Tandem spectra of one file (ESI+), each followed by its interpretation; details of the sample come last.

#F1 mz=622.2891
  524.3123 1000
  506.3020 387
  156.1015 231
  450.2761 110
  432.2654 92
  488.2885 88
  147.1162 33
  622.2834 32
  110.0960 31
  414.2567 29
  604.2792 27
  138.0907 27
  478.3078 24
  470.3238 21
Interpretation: Mass differences fit H3PO4 to 524.3123. By mass alone: 156.1015 C8H14NO2+. Candidate ion formulas, none certain: C33H46NNaO7P+ 0.22. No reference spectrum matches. RT 18.1 min.

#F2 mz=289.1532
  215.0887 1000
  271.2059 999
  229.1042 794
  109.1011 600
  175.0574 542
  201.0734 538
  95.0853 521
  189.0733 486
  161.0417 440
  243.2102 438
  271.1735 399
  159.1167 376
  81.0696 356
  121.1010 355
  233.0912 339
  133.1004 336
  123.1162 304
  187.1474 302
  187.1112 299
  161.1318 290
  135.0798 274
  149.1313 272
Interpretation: Mass differences fit C4H8 to 233.0912. By mass alone: 159.1167 C12H15+, 109.1011 C8H13+, 95.0853 C7H11+. No formula scored well. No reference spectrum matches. RT 18.2 min.

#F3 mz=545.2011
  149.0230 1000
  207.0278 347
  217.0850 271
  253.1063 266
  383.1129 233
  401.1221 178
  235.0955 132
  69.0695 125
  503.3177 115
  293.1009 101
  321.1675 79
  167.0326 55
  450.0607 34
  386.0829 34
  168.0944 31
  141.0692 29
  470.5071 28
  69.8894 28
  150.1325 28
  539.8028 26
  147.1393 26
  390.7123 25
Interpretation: Fragments: 401.1221 C21H21O8+, 253.1063 C13H17O5+, 235.0955 C13H15O4+, 217.0850 C13H13O3+, 207.0278 C10H7O5+, 149.0230 C8H5O3+. Best ion formula, uncertain: C28H33O11+. Confidence 0.51. RT 17.6 min.

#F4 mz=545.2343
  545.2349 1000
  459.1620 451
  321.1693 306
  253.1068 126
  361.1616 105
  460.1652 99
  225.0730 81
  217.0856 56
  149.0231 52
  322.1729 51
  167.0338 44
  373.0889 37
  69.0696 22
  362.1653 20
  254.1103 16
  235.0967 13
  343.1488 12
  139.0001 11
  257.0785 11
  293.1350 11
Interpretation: Main product ions: 459.1620 C22H28NaO9+, 321.1693 C18H25O5+, 253.1068 C13H17O5+. C27H38NaO10+; most likely C27H38O10 as [M+Na]+. No structure assigned. Confidence 0.88. RT 17.5 min.

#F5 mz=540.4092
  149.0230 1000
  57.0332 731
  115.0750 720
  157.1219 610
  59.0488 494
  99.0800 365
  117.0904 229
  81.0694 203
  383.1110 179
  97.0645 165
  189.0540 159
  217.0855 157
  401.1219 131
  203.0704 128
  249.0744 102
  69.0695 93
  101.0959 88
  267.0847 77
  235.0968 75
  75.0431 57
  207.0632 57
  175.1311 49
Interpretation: Main product ions: 157.1219 C9H17O2+, 149.0230 C8H5O3+, 115.0750 C6H11O2+, 99.0800 C6H11O+, 59.0488 C3H7O+, 57.0332 C3H5O+. C27H58NO9+; most likely C27H54O9 as [M+NH4]+. No structure assigned. Confidence 0.86. RT 17.7 min.
Ranked candidates for C27H54O9 [M+NH4]+: C=CCOCC(C)OCC(C)OCC(C)OCC(C)OCC(C)OCC(C)OCC(C)OCC(C)O (in silico), p=0.19 | C=CCOC(C)COC(C)COC(C)COC(C)COC(C)COC(C)COC(C)COC(C)CO (in silico), p=0.03 | none of these, p=0.78

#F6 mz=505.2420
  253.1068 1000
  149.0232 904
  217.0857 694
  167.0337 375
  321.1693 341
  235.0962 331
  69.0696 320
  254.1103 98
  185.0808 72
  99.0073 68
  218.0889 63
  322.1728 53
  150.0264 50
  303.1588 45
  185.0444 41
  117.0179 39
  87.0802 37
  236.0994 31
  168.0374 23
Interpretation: Fragment formulas: 253.1068 C13H17O5+, 217.0857 C13H13O3+, 149.0232 C8H5O3+. Best ion formula, uncertain: C27H37O9+. Confidence 0.64. RT 17.5 min.

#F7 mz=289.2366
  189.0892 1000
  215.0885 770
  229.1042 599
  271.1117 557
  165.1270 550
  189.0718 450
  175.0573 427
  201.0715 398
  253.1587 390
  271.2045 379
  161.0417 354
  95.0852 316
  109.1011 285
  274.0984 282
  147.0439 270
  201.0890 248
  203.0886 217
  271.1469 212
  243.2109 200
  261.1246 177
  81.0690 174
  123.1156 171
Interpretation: Best ion formula, uncertain: C16H33O4+. This spectrum alone may not be enough to confirm it. RT 18.0 min.

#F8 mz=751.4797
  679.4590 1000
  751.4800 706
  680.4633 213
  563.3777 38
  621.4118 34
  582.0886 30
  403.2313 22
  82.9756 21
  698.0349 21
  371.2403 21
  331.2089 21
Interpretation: C36H72NaO14+; most likely C36H72O14 as [M+Na]+. No structure assigned. Another ion of the same compound would help confirm this. Confidence 0.88. RT 17.6 min.

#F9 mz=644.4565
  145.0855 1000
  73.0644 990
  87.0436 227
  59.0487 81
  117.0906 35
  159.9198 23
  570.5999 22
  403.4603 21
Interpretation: Peaks explained: 145.0855 C7H13O3+, 87.0436 C4H7O2+, 73.0644 C4H9O+, 59.0487 C3H7O+. C31H66NO12+; most likely C31H62O12 as [M+NH4]+. No structure assigned. Confidence 0.74. RT 17.9 min.

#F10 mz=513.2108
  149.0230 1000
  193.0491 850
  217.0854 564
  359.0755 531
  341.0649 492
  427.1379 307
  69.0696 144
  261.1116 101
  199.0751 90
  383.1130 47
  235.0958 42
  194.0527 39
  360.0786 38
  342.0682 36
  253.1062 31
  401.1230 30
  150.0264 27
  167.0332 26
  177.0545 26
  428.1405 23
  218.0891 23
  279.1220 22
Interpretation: Assigned ions: 427.1379 C23H23O8+, 359.0755 C18H15O8+, 341.0649 C18H13O7+, 217.0854 C13H13O3+, 193.0491 C10H9O4+, 149.0230 C8H5O3+. Best ion formula, uncertain: C28H33O9+. Confidence 0.56. RT 17.4 min.

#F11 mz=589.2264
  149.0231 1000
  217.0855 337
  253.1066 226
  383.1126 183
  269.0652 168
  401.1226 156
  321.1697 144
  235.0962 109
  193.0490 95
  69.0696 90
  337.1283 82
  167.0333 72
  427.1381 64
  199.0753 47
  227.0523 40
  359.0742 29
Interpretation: Fragments: 383.1126 C21H19O7+, 253.1066 C13H17O5+, 217.0855 C13H13O3+, 149.0231 C8H5O3+. C30H37O12+; most likely C30H36O12 as [M+H]+. No structure assigned. Confidence 0.81. RT 17.4 min.

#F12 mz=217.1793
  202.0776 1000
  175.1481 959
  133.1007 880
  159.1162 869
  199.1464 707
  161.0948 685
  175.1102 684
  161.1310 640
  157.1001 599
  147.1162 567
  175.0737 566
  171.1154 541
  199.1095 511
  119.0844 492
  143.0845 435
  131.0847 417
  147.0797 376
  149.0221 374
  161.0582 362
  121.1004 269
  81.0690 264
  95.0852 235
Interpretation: Peaks explained: 147.1162 C11H15+, 133.1007 C10H13+. Best ion formula, uncertain: C12H25O3+. RT 18.0 min.

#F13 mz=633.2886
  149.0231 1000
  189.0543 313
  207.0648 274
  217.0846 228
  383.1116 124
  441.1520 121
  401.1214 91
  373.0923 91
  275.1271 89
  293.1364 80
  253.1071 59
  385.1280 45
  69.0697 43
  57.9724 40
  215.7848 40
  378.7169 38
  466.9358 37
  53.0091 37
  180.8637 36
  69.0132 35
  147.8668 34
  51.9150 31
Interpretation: Best ion formula, uncertain: C33H45O12+. Confidence 0.58. RT 18.1 min.

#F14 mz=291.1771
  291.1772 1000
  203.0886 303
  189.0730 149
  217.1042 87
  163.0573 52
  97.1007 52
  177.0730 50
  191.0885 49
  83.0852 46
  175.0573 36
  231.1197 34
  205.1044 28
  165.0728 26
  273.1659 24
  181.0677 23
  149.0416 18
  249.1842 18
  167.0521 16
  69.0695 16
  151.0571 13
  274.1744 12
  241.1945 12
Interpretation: Assigned ions: 217.1042 C14H17S+, 203.0886 C13H15S+, 189.0730 C12H13S+. Best ion formula, uncertain: C18H27OS+. Confidence 0.82. RT 18.1 min.

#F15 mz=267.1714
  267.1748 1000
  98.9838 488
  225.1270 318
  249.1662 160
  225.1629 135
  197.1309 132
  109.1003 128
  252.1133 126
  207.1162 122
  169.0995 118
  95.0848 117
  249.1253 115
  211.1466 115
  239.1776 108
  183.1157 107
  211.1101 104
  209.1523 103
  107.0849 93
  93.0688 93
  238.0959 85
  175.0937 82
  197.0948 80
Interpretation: By mass alone: 107.0849 C8H11+, 95.0848 C7H11+. No formula scored well. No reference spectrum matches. RT 18.1 min.

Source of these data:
Source given for the study: environmental samples
Mass spectrometer: Q Exactive
Preparation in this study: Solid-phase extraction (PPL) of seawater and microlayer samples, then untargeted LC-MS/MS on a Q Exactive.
Study design: Marine mesocosm experiment with a phytoplankton bloom, sampling dissolved organic matter, total organic matter, sea surface microlayer and filters over about six weeks. Runs are dated daily, so the design is a time course across sample types.
Run details: material: filter; extract: solid-phase extraction (PPL); setting: seaspray mesocosm
Title: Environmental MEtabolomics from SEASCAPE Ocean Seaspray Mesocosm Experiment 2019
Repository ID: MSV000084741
